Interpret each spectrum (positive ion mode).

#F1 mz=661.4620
strong (>30%): 661.463 [precursor] 73.028 [C3H5O2+]
medium (5-30%): 89.061 71.086 [C5H11+] 377.196 [C16H34KO7+] 95.086 [C7H11+] 291.235 405.234 81.071 [C6H9+]
weak (<5%): 133.087 247.207 [C17H27O+] 90.977 93.070 [C7H9+] 57.071 [C4H9+] 291.197 [C18H27O3+] 300.216 100.024 58.977
-> C34H70KO9+; most likely C34H70O9 as [M+K]+. No structure assigned. Another ion of the same compound would help confirm this. Confidence 0.76. Retention 360 s.

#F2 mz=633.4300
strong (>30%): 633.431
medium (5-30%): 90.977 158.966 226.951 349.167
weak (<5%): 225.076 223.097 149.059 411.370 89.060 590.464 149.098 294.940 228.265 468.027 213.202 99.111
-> Best ion formula, uncertain: C35H62NaO8+. Another ion of the same compound would help confirm this. Retention 361 s.

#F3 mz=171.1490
strong (>30%): 171.149 [precursor] 89.071 [C3H9N2O+ (C6H10 lost)] 72.045 [C3H6NO+ (C6H13N lost)]
medium (5-30%): 83.086 [C6H11+ (C3H8N2O lost)] 55.055 [C4H7+] 130.062
weak (<5%): 155.064 90.977 90.075
-> C9H19N2O+; most likely C9H18N2O as [M+H]+. No structure assigned. Confidence 0.89. Retention 361 s.
Possible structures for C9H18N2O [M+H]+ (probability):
  0.28 3-Cyclohexyl-1,1-dimethylurea, CN(C)C(=O)NC1CCCCC1
  0.72 something else

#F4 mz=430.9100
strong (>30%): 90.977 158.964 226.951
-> Likely inorganic or metal-containing ion. Confidence 0.80. Retention 361 s.

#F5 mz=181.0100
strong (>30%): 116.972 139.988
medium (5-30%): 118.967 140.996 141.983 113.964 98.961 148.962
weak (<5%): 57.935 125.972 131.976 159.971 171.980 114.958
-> Likely inorganic or metal-containing ion. Confidence 0.80. Retention 362 s.

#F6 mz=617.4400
strong (>30%): 617.438 [precursor] 333.167
medium (5-30%): 334.169 73.029 [C3H5O2+] 361.203 335.187 [C19H27O5+] 89.060
weak (<5%): 71.086 [C5H11+] 133.087 315.158 81.071 57.070 247.209 259.169 235.096 85.102
-> C35H62NaO7+; most likely C35H62O7 as [M+Na]+. No structure assigned. Another ion of the same compound would help confirm this. Confidence 0.74. Retention 363 s.

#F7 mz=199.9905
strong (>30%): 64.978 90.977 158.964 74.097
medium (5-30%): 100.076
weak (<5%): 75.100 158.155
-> Likely inorganic or metal-containing ion. Confidence 0.80. Retention 364 s.

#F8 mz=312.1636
strong (>30%): 73.029 [C3H5O2+] 239.149 [C10H23O6+ (C2H3NO2 lost)] 89.060 [C4H9O2+] 133.086 [C6H13O3+]
medium (5-30%): 107.967 268.101 [C9H18NO8+ (C3H8 lost)] 286.111 90.977 267.144 [C11H23O7+ (CH3NO lost)] 91.055 [C7H7+] 177.015 158.966
weak (<5%): 149.025 177.114 57.071
-> Best ion formula, uncertain: C12H26NO8+. Confidence 0.82. Retention 366 s.

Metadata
Organism: Homo sapiens
Acquired on: Q Exactive
Preparation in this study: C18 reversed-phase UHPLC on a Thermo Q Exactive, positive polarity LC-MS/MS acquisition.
Material: feces
Method: C18 RP-UHPLC, positive mode, Q Exactive
Dataset: ONR HumanStudy
Tags: Sleep
